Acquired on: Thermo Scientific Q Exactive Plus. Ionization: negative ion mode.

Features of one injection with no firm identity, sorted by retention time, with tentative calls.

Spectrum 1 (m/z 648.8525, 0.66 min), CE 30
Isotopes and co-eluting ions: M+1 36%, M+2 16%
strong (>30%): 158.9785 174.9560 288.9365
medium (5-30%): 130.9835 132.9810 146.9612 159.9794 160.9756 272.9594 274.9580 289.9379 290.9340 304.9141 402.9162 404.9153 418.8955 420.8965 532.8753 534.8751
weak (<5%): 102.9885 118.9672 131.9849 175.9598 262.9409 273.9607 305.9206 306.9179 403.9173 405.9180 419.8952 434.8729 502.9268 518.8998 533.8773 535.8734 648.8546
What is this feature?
Reads as inorganic or metal-containing ion.

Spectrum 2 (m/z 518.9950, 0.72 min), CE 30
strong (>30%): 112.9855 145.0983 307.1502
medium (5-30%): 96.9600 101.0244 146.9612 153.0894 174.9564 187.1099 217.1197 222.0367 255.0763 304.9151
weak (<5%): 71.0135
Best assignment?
No formula scored well. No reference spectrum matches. The spectrum may be mixed.

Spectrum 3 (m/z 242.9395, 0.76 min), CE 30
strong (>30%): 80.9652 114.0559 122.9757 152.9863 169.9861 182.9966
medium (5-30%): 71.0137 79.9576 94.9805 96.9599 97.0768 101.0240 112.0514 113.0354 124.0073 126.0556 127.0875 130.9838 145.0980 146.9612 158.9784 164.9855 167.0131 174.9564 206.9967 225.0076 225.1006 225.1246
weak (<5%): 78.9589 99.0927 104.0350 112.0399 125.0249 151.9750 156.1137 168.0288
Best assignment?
Reads as inorganic or metal-containing ion. This scan alone may not settle the call. The spectrum may be mixed.
